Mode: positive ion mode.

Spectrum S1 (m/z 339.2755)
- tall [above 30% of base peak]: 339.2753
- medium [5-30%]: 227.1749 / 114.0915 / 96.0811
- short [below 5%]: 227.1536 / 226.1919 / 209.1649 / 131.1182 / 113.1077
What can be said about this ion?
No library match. No formula scored well. Low-mass fragments fit 131.1182 C6H15N2O+, 114.0915 C6H12NO+, 113.1077 C6H13N2+, 96.0811 C6H10N+. Retention 1.5 min.

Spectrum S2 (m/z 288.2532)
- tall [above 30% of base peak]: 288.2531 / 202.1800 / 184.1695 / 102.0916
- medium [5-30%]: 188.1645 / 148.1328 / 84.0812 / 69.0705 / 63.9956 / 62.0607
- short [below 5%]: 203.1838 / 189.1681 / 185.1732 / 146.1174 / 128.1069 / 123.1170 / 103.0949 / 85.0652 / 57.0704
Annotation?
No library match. No formula scored well. Low-mass fragments fit 128.1069 C7H14NO+, 102.0916 C5H12NO+, 84.0812 C5H10N+, 69.0705 C5H9+, 62.0607 C2H8NO+. Retention 1.5 min.

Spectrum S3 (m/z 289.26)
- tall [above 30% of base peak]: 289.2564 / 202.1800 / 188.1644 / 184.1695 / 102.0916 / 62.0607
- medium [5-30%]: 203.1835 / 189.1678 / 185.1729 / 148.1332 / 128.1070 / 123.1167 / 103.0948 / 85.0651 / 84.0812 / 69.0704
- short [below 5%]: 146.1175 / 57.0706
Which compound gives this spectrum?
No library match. No formula scored well. Low-mass fragments fit 148.1332 C7H18NO2+, 128.1070 C7H14NO+, 102.0916 C5H12NO+, 85.0651 C5H9O+, 84.0812 C5H10N+, 69.0704 C5H9+, 62.0607 C2H8NO+. Retention 1.6 min.

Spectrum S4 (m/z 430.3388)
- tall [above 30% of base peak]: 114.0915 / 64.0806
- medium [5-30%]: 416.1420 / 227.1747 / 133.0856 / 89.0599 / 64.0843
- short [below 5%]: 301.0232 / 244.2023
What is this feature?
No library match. No formula scored well. Low-mass fragments fit 114.0915 C6H12NO+, 89.0599 C4H9O2+. Retention 1.6 min.

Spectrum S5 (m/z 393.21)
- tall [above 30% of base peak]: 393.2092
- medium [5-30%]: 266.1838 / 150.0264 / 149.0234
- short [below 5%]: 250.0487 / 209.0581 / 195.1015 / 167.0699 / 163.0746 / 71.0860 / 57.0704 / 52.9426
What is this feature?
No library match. No formula scored well. Low-mass fragments fit 71.0860 C5H11+, 57.0704 C4H9+. Retention 1.6 min.

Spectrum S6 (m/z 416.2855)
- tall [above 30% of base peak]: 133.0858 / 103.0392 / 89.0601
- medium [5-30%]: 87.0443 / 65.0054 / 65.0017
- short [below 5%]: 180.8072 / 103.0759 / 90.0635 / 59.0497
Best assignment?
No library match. No formula scored well. Low-mass fragments fit 103.0392 C4H7O3+, 89.0601 C4H9O2+, 87.0443 C4H7O2+. Retention 1.6 min.

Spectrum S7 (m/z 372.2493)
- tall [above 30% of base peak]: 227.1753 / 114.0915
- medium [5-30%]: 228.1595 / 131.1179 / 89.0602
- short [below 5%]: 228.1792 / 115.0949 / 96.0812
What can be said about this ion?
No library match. No formula scored well. Low-mass fragments fit 131.1179 C6H15N2O+, 114.0915 C6H12NO+, 89.0602 C4H9O2+. Retention 1.6 min.

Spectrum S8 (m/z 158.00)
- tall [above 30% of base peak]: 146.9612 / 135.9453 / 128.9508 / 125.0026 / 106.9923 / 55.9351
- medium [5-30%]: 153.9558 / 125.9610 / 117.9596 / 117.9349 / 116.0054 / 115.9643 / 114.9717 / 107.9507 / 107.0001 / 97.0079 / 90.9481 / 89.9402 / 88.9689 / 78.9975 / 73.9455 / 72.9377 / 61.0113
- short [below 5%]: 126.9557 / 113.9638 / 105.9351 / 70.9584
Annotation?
Likely inorganic or metal-containing ion. Confidence 0.80. Retention 1.6 min.

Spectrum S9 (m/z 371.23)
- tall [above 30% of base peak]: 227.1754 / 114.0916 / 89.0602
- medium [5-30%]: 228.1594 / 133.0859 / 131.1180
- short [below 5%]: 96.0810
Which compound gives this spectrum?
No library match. No formula scored well. Low-mass fragments fit 131.1180 C6H15N2O+, 114.0916 C6H12NO+, 89.0602 C4H9O2+. Retention 1.6 min.

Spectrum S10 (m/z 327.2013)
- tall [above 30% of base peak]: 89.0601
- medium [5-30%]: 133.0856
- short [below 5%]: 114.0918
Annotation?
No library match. No formula scored well. Low-mass fragments fit 89.0601 C4H9O2+. Retention 1.5 min.

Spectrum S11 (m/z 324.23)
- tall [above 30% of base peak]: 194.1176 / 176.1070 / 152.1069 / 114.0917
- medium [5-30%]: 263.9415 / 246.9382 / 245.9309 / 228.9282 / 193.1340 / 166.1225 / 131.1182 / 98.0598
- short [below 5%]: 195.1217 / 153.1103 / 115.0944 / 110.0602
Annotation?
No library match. No formula scored well. Low-mass fragments fit 166.1225 C10H16NO+, 152.1069 C9H14NO+, 131.1182 C6H15N2O+, 114.0917 C6H12NO+, 98.0598 C5H8NO+. Retention 1.5 min.

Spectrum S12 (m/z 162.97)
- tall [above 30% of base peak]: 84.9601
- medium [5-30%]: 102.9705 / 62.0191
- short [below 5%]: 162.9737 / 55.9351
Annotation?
Likely inorganic or metal-containing ion. Confidence 0.80. Retention 1.4 min.

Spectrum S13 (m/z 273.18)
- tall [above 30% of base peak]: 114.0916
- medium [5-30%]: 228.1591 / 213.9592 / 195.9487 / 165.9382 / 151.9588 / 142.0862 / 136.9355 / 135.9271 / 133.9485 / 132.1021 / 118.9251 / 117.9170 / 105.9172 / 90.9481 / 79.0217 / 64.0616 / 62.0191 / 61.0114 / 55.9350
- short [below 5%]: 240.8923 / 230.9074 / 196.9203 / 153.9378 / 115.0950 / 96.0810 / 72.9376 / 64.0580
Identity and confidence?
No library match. No formula scored well. Low-mass fragments fit 142.0862 C7H12NO2+, 132.1021 C6H14NO2+, 114.0916 C6H12NO+. Retention 1.6 min.

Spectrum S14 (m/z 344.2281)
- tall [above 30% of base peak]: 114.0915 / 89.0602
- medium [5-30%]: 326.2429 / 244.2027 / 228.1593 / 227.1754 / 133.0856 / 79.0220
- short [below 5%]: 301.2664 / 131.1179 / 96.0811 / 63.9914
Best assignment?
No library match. No formula scored well. Low-mass fragments fit 114.0915 C6H12NO+, 89.0602 C4H9O2+. Retention 1.5 min.

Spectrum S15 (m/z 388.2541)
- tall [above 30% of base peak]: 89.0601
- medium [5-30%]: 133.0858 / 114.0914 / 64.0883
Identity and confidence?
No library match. No formula scored well. Low-mass fragments fit 114.0914 C6H12NO+, 89.0601 C4H9O2+. Retention 1.5 min.

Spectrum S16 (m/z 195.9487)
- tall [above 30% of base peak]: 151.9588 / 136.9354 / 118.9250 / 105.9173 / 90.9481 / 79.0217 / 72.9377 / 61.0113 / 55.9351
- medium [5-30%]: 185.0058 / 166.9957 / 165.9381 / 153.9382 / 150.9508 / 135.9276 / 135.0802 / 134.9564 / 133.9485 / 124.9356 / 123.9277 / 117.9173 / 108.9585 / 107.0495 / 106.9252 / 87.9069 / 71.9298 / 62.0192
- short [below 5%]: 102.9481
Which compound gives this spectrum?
Likely inorganic or metal-containing ion. Confidence 0.80. Retention 1.6 min.

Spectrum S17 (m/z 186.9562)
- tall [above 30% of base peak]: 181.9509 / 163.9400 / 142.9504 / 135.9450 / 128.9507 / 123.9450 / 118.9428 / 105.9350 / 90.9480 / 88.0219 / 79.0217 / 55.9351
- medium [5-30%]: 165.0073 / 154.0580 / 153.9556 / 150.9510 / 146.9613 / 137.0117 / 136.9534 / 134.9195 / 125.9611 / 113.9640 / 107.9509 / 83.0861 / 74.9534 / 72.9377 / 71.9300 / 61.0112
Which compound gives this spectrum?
Likely inorganic or metal-containing ion. Confidence 0.80. Retention 1.5 min.

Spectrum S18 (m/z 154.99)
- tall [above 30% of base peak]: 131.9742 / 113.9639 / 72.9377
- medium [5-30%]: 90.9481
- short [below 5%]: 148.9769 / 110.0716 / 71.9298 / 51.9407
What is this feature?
Likely inorganic or metal-containing ion. Confidence 0.80. Retention 1.4 min.

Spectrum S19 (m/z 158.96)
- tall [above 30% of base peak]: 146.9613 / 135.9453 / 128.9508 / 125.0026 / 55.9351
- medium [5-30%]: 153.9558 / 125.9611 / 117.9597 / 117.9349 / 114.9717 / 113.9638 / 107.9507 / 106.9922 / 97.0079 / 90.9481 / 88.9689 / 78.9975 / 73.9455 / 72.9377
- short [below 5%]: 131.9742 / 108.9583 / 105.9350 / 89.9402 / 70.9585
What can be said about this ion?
Likely inorganic or metal-containing ion. Confidence 0.80. Retention 1.6 min.

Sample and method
Species: Euphorbiaceae
MS platform: Q-Exactive Plus
Preparation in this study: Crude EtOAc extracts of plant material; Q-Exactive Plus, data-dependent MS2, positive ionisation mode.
Setting: New Caledonia
Material: plant crude extract
Method: Q-Exactive Plus, ddMS2, positive mode
Extract: ethyl acetate
Dataset: New Caledonian Euphorbiaceae part1
Keywords: euphorbiaceae, new-caledonia
MassIVE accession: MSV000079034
